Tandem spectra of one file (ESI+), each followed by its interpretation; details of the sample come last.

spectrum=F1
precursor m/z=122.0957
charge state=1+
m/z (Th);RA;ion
106.0643;100;C7H8N+ loss of CH4
120.0803;23;
122.0976;14;
107.0776;5;
Interpretation: Tentatively N,N-Dimethylaniline, CN(C)c1ccccc1 (C8H11N, [M+H]+). Class: Pyridines and derivatives. (p = 0.54). tR 26.1 min.
Possible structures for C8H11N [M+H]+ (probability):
- N,N-Dimethylaniline, CN(C)c1ccccc1, p=0.54
- 2,4,6-Trimethylpyridine, Cc1cc(C)nc(C)c1, p=0.05
- not listed, p=0.41

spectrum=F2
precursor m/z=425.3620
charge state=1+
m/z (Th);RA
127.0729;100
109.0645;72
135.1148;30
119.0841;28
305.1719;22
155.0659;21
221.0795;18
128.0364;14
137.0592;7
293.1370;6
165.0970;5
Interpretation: Composition C26H49O4+; not identified further. A better scan would help confirm this. Some main peaks are unassigned, so the spectrum may be mixed. tR 26.2 min.

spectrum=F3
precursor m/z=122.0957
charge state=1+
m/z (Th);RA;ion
106.0647;100;C7H8N+ loss of CH4
107.0719;22;C7H9N+•
122.0944;18;
120.0789;16;
103.0588;4;
Interpretation: Tentatively N,N-Dimethylaniline, CN(C)c1ccccc1 (C8H11N, [M+H]+). Class: Pyridines and derivatives. (p = 0.58). tR 26.3 min.
Possible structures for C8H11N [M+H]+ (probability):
- N,N-Dimethylaniline, CN(C)c1ccccc1, p=0.58
- 2,4,6-Trimethylpyridine, Cc1cc(C)nc(C)c1, p=0.05
- not listed, p=0.37

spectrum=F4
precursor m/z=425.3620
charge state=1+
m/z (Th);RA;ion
109.0647;100;C7H9O+
155.0701;71;C8H11O3+
127.0747;24;C7H11O2+
123.0781;16;
367.1752;15;
289.0963;12;
175.1122;10;C12H15O+
149.0965;8;C10H13O+
365.2302;6;
255.0897;3;
122.0741;3;
Interpretation: [M+H]+ of C26H48O4; probably DINCH, CC(C)CCCCCCOC(=O)C1CCCCC1C(=O)OCCCCCCC(C)C or a near isomer. Class: Fatty Acyls. (p = 0.87). tR 26.3 min.
Possible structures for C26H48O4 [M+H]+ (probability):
- DINCH, CC(C)CCCCCCOC(=O)C1CCCCC1C(=O)OCCCCCCC(C)C, p=0.37
- bis(2,6-dimethylheptyl) cyclohexane-1,2-dicarboxylate, CC(C)CCCC(C)COC(=O)C1CCCCC1C(=O)OCC(C)CCCC(C)C, p=0.03
- not listed, p=0.60

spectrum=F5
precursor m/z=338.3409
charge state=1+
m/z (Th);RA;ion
107.0852;100;C8H11+
164.0926;25;
252.1730;23;
100.0747;22;C5H10NO+
131.0900;5;
Interpretation: Ion formula probably C22H44NO+. A better scan would help confirm this. (p = 0.69). tR 26.5 min.

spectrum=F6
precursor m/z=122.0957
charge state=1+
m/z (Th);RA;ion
106.0642;100;C7H8N+ loss of CH4
120.0814;53;
122.0947;52;precursor
107.0705;21;
105.0553;11;
Interpretation: C8H12N+; most likely C8H11N as [M+H]+. No structure assigned. A better scan would help confirm this. (p = 0.77). tR 26.5 min.
Possible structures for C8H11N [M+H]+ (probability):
- 2,4,6-Trimethylpyridine, Cc1cc(C)nc(C)c1, p=0.17
- 2,4,5-trimethylpyridine, Cc1cc(C)c(C)cn1, p=0.03
- not listed, p=0.80

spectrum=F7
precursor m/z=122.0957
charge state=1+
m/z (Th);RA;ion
106.0644;100;C7H8N+ loss of CH4
107.0711;28;
120.0810;28;
122.0944;23;
119.0725;5;
Interpretation: Tentatively N,N-Dimethylaniline, CN(C)c1ccccc1 (C8H11N, [M+H]+). Class: Pyridines and derivatives. (p = 0.58). tR 26.5 min.
Possible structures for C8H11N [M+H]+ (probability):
- N,N-Dimethylaniline, CN(C)c1ccccc1, p=0.58
- 2,4,6-Trimethylpyridine, Cc1cc(C)nc(C)c1, p=0.05
- not listed, p=0.37

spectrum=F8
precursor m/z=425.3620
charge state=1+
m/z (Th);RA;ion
109.0645;100;C7H9O+
155.0704;24;C8H11O3+
149.0219;14;
150.0235;12;
152.1437;9;
109.1012;8;C8H13+
145.1015;6;C11H13+
121.1030;5;
Interpretation: Tentatively DINCH, CC(C)CCCCCCOC(=O)C1CCCCC1C(=O)OCCCCCCC(C)C (C26H48O4, [M+H]+). Class: Fatty Acyls. (p = 0.61). tR 26.6 min.
Possible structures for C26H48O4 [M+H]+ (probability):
- DINCH, CC(C)CCCCCCOC(=O)C1CCCCC1C(=O)OCCCCCCC(C)C, p=0.61
- dinonyl cyclohexane-1,2-dicarboxylate, CCCCCCCCCOC(=O)C1CCCCC1C(=O)OCCCCCCCCC, p=0.04
- not listed, p=0.35

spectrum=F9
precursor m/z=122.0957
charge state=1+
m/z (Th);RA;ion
106.0645;100;C7H8N+ loss of CH4
120.0810;41;
122.0948;30;precursor
104.0481;17;
107.0740;11;
Interpretation: Tentatively N,N-Dimethylaniline, CN(C)c1ccccc1 (C8H11N, [M+H]+). Class: Pyridines and derivatives. (p = 0.57). tR 26.7 min.
Possible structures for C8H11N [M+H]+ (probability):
- N,N-Dimethylaniline, CN(C)c1ccccc1, p=0.57
- 2,4,6-Trimethylpyridine, Cc1cc(C)nc(C)c1, p=0.05
- not listed, p=0.38

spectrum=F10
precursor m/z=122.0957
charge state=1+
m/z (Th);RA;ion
106.0646;100;C7H8N+ loss of CH4
120.0804;20;
107.0722;16;C7H9N+•
122.0944;6;
118.0637;5;
Interpretation: Tentatively N,N-Dimethylaniline, CN(C)c1ccccc1 (C8H11N, [M+H]+). Class: Pyridines and derivatives. (p = 0.58). tR 26.7 min.
Possible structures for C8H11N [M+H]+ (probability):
- N,N-Dimethylaniline, CN(C)c1ccccc1, p=0.58
- 2,4,6-Trimethylpyridine, Cc1cc(C)nc(C)c1, p=0.05
- not listed, p=0.37

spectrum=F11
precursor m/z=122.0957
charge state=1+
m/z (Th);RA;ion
106.0644;100;C7H8N+ loss of CH4
120.0811;29;
107.0723;7;
103.0546;4;
122.0971;4;precursor
Interpretation: Tentatively N,N-Dimethylaniline, CN(C)c1ccccc1 (C8H11N, [M+H]+). Class: Pyridines and derivatives. (p = 0.57). tR 26.8 min.
Possible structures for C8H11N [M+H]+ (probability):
- N,N-Dimethylaniline, CN(C)c1ccccc1, p=0.57
- 2,4,6-Trimethylpyridine, Cc1cc(C)nc(C)c1, p=0.05
- not listed, p=0.38

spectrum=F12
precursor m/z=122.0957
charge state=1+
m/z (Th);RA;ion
106.0644;100;C7H8N+ loss of CH4
120.0794;40;
107.0722;27;C7H9N+•
105.0553;6;
117.0554;3;
122.0982;2;
Interpretation: Tentatively N,N-Dimethylaniline, CN(C)c1ccccc1 (C8H11N, [M+H]+). Class: Pyridines and derivatives. (p = 0.58). tR 26.8 min.
Possible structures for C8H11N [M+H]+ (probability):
- N,N-Dimethylaniline, CN(C)c1ccccc1, p=0.58
- 2,4,6-Trimethylpyridine, Cc1cc(C)nc(C)c1, p=0.05
- not listed, p=0.37

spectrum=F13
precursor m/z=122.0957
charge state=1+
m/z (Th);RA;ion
106.0645;100;C7H8N+ loss of CH4
120.0795;48;
107.0726;31;C7H9N+•
122.0944;12;
103.0523;4;
Interpretation: Tentatively N,N-Dimethylaniline, CN(C)c1ccccc1 (C8H11N, [M+H]+). Class: Pyridines and derivatives. (p = 0.58). tR 26.8 min.
Possible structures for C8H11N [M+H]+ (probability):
- N,N-Dimethylaniline, CN(C)c1ccccc1, p=0.58
- 2,4,6-Trimethylpyridine, Cc1cc(C)nc(C)c1, p=0.05
- not listed, p=0.37

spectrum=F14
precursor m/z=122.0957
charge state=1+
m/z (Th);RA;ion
106.0645;100;C7H8N+ loss of CH4
120.0800;47;
122.0944;17;
107.0731;14;C7H9N+•
Interpretation: Tentatively N,N-Dimethylaniline, CN(C)c1ccccc1 (C8H11N, [M+H]+). Class: Pyridines and derivatives. (p = 0.58). tR 26.9 min.
Possible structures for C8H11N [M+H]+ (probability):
- N,N-Dimethylaniline, CN(C)c1ccccc1, p=0.58
- 2,4,6-Trimethylpyridine, Cc1cc(C)nc(C)c1, p=0.05
- not listed, p=0.37

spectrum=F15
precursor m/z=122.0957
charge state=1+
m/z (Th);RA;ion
106.0649;100;C7H8N+ loss of CH4
107.0738;19;
120.0819;4;
Interpretation: Tentatively N,N-Dimethylaniline, CN(C)c1ccccc1 (C8H11N, [M+H]+). Class: Pyridines and derivatives. (p = 0.58). tR 26.9 min.
Possible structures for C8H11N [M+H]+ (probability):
- N,N-Dimethylaniline, CN(C)c1ccccc1, p=0.58
- 2,4,6-Trimethylpyridine, Cc1cc(C)nc(C)c1, p=0.05
- not listed, p=0.37

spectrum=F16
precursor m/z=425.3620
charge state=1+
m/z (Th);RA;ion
109.0652;100;C7H9O+
127.0750;62;C7H11O2+
155.0700;19;C8H11O3+
104.0619;11;C8H8+•
163.0144;9;
169.1010;6;C13H13+
146.0945;6;
162.8808;4;
201.8696;3;
254.8316;3;
169.0580;3;
Interpretation: [M+H]+ of C26H48O4; probably DINCH, CC(C)CCCCCCOC(=O)C1CCCCC1C(=O)OCCCCCCC(C)C or a near isomer. Class: Fatty Acyls. (p = 0.88). tR 27.0 min.
Possible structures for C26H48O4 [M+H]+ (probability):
- DINCH, CC(C)CCCCCCOC(=O)C1CCCCC1C(=O)OCCCCCCC(C)C, p=0.38
- bis(2,6-dimethylheptyl) cyclohexane-1,2-dicarboxylate, CC(C)CCCC(C)COC(=O)C1CCCCC1C(=O)OCC(C)CCCC(C)C, p=0.03
- not listed, p=0.59

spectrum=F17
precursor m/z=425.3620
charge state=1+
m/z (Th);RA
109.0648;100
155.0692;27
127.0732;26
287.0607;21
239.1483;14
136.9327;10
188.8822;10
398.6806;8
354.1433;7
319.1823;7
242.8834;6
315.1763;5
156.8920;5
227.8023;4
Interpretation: By mass alone: 109.0648 C7H9O+. Tentative formulas, best first: C26H49O4+ (score 0.12, explains 27%). tR 27.0 min.

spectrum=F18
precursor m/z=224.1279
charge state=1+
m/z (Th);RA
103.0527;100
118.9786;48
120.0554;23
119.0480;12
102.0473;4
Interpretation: Ion formula probably C12H18NO3+. tR 27.0 min.

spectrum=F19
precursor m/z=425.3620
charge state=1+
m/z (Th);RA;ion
109.0641;100;C7H9O+
127.0740;51;C7H11O2+
155.0694;28;C8H11O3+
201.1266;9;C14H17O+
191.1028;7;
171.8655;7;
147.1157;6;C11H15+
255.8743;4;
168.1341;3;
266.7619;3;
117.9558;2;
Interpretation: [M+H]+ of C26H48O4; probably DINCH, CC(C)CCCCCCOC(=O)C1CCCCC1C(=O)OCCCCCCC(C)C or a near isomer. Class: Fatty Acyls. (p = 0.89). tR 27.0 min.
Possible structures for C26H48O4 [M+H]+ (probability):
- DINCH, CC(C)CCCCCCOC(=O)C1CCCCC1C(=O)OCCCCCCC(C)C, p=0.38
- bis(2,6-dimethylheptyl) cyclohexane-1,2-dicarboxylate, CC(C)CCCC(C)COC(=O)C1CCCCC1C(=O)OCC(C)CCCC(C)C, p=0.03
- not listed, p=0.59

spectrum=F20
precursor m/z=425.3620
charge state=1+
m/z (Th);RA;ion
109.0646;100;C7H9O+
127.0752;73;C7H11O2+
155.0703;30;C8H11O3+
200.8546;15;
176.8715;8;
197.8954;5;
121.0978;4;
333.1865;4;
129.8784;3;
115.9620;3;
325.7713;2;
265.7626;2;
Interpretation: [M+H]+ of C26H48O4; probably DINCH, CC(C)CCCCCCOC(=O)C1CCCCC1C(=O)OCCCCCCC(C)C or a near isomer. Class: Fatty Acyls. (p = 0.89). tR 27.1 min.
Possible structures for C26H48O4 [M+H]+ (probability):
- DINCH, CC(C)CCCCCCOC(=O)C1CCCCC1C(=O)OCCCCCCC(C)C, p=0.38
- bis(2,6-dimethylheptyl) cyclohexane-1,2-dicarboxylate, CC(C)CCCC(C)COC(=O)C1CCCCC1C(=O)OCC(C)CCCC(C)C, p=0.03
- not listed, p=0.59

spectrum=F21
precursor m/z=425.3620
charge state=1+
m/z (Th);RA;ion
109.0638;100;C7H9O+
155.0703;58;C8H11O3+
127.0750;45;C7H11O2+
253.7897;7;
198.8636;6;
123.1161;4;
303.0453;3;
234.8053;3;
213.9400;3;
215.1772;3;
207.9465;2;
332.7849;2;
Interpretation: [M+H]+ of C26H48O4; probably DINCH, CC(C)CCCCCCOC(=O)C1CCCCC1C(=O)OCCCCCCC(C)C or a near isomer. Class: Fatty Acyls. (p = 0.89). tR 27.1 min.
Possible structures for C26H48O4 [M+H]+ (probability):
- DINCH, CC(C)CCCCCCOC(=O)C1CCCCC1C(=O)OCCCCCCC(C)C, p=0.38
- bis(2,6-dimethylheptyl) cyclohexane-1,2-dicarboxylate, CC(C)CCCC(C)COC(=O)C1CCCCC1C(=O)OCC(C)CCCC(C)C, p=0.03
- not listed, p=0.59

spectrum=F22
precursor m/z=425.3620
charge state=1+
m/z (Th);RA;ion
109.0641;100;C7H9O+
127.0740;34;C7H11O2+
155.0690;27;C8H11O3+
300.7202;7;
234.0906;5;
130.8921;5;
122.9822;5;
170.8609;3;
325.7940;2;
Interpretation: [M+H]+ of C26H48O4; probably DINCH, CC(C)CCCCCCOC(=O)C1CCCCC1C(=O)OCCCCCCC(C)C or a near isomer. Class: Fatty Acyls. (p = 0.90). tR 27.1 min.
Possible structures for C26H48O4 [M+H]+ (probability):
- DINCH, CC(C)CCCCCCOC(=O)C1CCCCC1C(=O)OCCCCCCC(C)C, p=0.38
- bis(2,6-dimethylheptyl) cyclohexane-1,2-dicarboxylate, CC(C)CCCC(C)COC(=O)C1CCCCC1C(=O)OCC(C)CCCC(C)C, p=0.03
- not listed, p=0.59

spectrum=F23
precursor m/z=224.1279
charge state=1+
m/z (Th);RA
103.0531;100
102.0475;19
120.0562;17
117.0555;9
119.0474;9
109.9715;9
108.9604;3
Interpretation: By mass alone: 103.0531 C8H7+. Tentative formulas, best first: C12H18NO3+ (score 0.46, explains 48%). tR 27.1 min.

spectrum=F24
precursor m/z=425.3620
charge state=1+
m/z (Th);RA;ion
109.0647;100;C7H9O+
127.0749;64;C7H11O2+
155.0705;55;C8H11O3+
225.0605;13;
290.7505;7;
117.8633;6;
241.7975;6;
261.8474;4;
216.8438;3;
192.8080;3;
Interpretation: [M+H]+ of C26H48O4; probably DINCH, CC(C)CCCCCCOC(=O)C1CCCCC1C(=O)OCCCCCCC(C)C or a near isomer. Class: Fatty Acyls. (p = 0.89). tR 27.2 min.
Possible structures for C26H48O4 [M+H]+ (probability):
- DINCH, CC(C)CCCCCCOC(=O)C1CCCCC1C(=O)OCCCCCCC(C)C, p=0.38
- bis(2,6-dimethylheptyl) cyclohexane-1,2-dicarboxylate, CC(C)CCCC(C)COC(=O)C1CCCCC1C(=O)OCC(C)CCCC(C)C, p=0.03
- not listed, p=0.59

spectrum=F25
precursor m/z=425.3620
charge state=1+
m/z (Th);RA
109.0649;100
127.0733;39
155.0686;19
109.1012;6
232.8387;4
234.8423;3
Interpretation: By mass alone: 109.1012 C8H13+, 109.0649 C7H9O+. tR 27.2 min.

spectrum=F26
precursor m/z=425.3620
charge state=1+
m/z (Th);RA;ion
109.0644;100;C7H9O+
127.0749;47;C7H11O2+
155.0703;27;C8H11O3+
189.9102;10;
172.8596;9;
190.9786;8;
321.7404;6;
Interpretation: [M+H]+ of C26H48O4; probably DINCH, CC(C)CCCCCCOC(=O)C1CCCCC1C(=O)OCCCCCCC(C)C or a near isomer. Class: Fatty Acyls. (p = 0.89). tR 27.2 min.
Possible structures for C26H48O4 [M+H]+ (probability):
- DINCH, CC(C)CCCCCCOC(=O)C1CCCCC1C(=O)OCCCCCCC(C)C, p=0.38
- bis(2,6-dimethylheptyl) cyclohexane-1,2-dicarboxylate, CC(C)CCCC(C)COC(=O)C1CCCCC1C(=O)OCC(C)CCCC(C)C, p=0.03
- not listed, p=0.59

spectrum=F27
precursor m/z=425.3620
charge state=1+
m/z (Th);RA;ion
109.0648;100;C7H9O+
127.0754;53;C7H11O2+
155.0694;43;C8H11O3+
290.8443;6;
260.8325;5;
246.8053;5;
289.8375;3;
336.7255;3;
262.8462;3;
121.0994;3;
316.7557;3;
145.0641;2;
Interpretation: [M+H]+ of C26H48O4; probably DINCH, CC(C)CCCCCCOC(=O)C1CCCCC1C(=O)OCCCCCCC(C)C or a near isomer. Class: Fatty Acyls. (p = 0.90). tR 27.2 min.
Possible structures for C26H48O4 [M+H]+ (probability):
- DINCH, CC(C)CCCCCCOC(=O)C1CCCCC1C(=O)OCCCCCCC(C)C, p=0.38
- bis(2,6-dimethylheptyl) cyclohexane-1,2-dicarboxylate, CC(C)CCCC(C)COC(=O)C1CCCCC1C(=O)OCC(C)CCCC(C)C, p=0.03
- not listed, p=0.59

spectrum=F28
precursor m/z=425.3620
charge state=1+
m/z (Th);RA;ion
109.0641;100;C7H9O+
155.0690;45;C8H11O3+
127.0752;45;C7H11O2+
334.8361;12;
260.8380;6;
216.8438;6;
284.7279;6;
234.8105;5;
290.8448;4;
245.8503;3;
144.9152;3;
Interpretation: [M+H]+ of C26H48O4; probably DINCH, CC(C)CCCCCCOC(=O)C1CCCCC1C(=O)OCCCCCCC(C)C or a near isomer. Class: Fatty Acyls. (p = 0.89). tR 27.3 min.
Possible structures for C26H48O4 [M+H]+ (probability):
- DINCH, CC(C)CCCCCCOC(=O)C1CCCCC1C(=O)OCCCCCCC(C)C, p=0.38
- bis(2,6-dimethylheptyl) cyclohexane-1,2-dicarboxylate, CC(C)CCCC(C)COC(=O)C1CCCCC1C(=O)OCC(C)CCCC(C)C, p=0.03
- not listed, p=0.59

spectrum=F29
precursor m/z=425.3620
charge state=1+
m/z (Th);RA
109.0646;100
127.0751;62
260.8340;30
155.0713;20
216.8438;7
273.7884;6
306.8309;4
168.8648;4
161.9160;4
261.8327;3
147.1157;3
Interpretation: By mass alone: 127.0751 C7H11O2+, 109.0646 C7H9O+. tR 27.3 min.

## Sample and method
Species: Oldenlandia diffusa
MS platform: 6545 Q-TOF LC/MS
Preparation in this study: 50% ethanol extract; LC-Q-TOF (Agilent 6545), positive ion mode, data-dependent acquisition.
Material: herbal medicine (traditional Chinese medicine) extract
Extract: 50% ethanol
Data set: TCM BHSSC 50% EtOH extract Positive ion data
Tags: TCM, 50% EtOH extract
Accession: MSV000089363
